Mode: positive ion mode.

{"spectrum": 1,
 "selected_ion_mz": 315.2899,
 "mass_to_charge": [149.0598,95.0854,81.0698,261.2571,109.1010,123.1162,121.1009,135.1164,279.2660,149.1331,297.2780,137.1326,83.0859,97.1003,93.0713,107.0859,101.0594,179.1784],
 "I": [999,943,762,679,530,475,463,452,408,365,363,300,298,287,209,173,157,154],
 "assignment": ["","C7H11+","C6H9+","C19H33+","C8H13+","C9H15+","C9H13+","C10H15+","","C11H17+","C19H37O2+","C10H17+","C6H11+","C7H13+","","C8H11+","C5H9O2+",""]}
Result: Ion C19H39O3+, likely [M+H]+ of C19H38O3; structure open. Eluted at 6.4 min.

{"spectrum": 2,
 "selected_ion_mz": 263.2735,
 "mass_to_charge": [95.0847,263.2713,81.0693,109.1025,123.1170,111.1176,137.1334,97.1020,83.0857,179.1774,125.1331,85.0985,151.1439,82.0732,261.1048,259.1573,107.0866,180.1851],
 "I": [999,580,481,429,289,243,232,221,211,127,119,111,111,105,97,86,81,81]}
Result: Low-mass fragments fit 123.1170 C9H15+, 83.0857 C6H11+, 81.0693 C6H9+. Eluted at 6.9 min.

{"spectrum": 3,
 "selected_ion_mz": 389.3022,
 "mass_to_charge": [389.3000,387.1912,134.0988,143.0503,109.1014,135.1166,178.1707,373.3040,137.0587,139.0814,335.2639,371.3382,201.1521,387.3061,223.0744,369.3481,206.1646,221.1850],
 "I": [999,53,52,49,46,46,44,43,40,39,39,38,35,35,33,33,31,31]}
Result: Best ion formula, uncertain: C23H42NaO3+. This ion alone may not settle the call. Eluted at 7.6 min.

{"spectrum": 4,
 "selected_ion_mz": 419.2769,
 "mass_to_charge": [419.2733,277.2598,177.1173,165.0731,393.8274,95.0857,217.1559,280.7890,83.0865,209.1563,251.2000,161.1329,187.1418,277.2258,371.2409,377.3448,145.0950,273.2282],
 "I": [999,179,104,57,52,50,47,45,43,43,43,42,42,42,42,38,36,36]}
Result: Low-mass fragments fit 161.1329 C12H17+, 95.0857 C7H11+. Eluted at 7.9 min.

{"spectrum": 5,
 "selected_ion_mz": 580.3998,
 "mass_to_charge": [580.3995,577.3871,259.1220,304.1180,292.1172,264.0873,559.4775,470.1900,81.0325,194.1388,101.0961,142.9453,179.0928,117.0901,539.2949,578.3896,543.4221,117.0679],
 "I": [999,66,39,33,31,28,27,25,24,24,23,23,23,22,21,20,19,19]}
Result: Low-mass fragments fit 101.0961 C6H13O+. Eluted at 8.2 min.

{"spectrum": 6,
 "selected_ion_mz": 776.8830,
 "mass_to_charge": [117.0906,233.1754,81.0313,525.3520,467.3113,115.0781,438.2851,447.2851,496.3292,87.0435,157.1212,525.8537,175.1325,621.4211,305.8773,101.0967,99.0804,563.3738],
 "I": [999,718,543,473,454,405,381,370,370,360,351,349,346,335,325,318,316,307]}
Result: Low-mass fragments fit 117.0906 C6H13O2+, 99.0804 C6H11O+, 87.0435 C4H7O2+. Eluted at 9.7 min.

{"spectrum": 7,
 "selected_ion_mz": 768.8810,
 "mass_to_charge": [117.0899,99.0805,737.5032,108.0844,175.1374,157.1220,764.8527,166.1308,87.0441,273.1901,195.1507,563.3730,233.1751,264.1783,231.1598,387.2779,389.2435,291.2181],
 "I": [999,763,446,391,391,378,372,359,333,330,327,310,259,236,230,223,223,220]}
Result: Low-mass fragments fit 157.1220 C9H17O2+, 99.0805 C6H11O+, 87.0441 C4H7O2+. Eluted at 9.9 min.

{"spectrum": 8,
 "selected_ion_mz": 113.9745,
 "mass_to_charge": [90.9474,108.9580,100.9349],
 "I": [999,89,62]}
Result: Reads as inorganic or metal-containing ion. This scan alone may not settle the call. Eluted at 11.7 min.

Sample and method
Species: Homo sapiens
Acquired on: maXis
Material: feces
Dataset: Danone fermentation study
